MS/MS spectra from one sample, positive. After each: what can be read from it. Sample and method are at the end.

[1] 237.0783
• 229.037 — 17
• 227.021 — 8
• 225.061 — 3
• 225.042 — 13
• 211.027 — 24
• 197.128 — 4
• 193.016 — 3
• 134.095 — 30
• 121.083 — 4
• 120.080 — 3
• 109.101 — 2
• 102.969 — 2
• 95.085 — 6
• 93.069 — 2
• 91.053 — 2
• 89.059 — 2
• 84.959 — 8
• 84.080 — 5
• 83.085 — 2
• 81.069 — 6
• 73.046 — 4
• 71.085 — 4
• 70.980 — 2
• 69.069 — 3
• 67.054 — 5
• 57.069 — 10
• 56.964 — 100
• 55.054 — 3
Likely siloxane background ion. A better scan would help confirm this. (p = 0.93). Retention 11.0 min.

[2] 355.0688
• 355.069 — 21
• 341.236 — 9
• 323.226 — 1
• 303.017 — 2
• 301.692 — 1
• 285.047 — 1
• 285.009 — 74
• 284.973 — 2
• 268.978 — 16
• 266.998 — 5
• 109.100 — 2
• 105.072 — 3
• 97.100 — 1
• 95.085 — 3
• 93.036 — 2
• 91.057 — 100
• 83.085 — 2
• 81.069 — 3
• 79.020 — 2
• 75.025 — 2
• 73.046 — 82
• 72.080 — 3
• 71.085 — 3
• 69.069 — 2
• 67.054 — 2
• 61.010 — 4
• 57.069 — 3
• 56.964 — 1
Likely siloxane background ion. (p = 0.95). Retention 11.0 min.

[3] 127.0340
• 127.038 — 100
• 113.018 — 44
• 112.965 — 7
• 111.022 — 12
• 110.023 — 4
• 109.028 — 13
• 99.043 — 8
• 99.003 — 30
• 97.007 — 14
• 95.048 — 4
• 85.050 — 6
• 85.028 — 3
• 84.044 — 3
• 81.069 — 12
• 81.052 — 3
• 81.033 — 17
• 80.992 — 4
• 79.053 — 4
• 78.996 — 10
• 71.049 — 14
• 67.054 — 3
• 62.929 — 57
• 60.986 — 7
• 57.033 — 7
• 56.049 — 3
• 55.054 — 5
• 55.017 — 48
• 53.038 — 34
Precursor loses C2H4 to 99.003. Small ions: 71.049 C4H7O+. Retention 11.0 min.

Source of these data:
Source: Homo sapiens
Mass spectrometer: Orbitrap Fusion Lumos
Run details: group: suite 1 material B; method: C18 HSS T3, positive mode; extract: cold ethanol protein precipitation; material: plasma (NIST RM 8231 suite)
Study: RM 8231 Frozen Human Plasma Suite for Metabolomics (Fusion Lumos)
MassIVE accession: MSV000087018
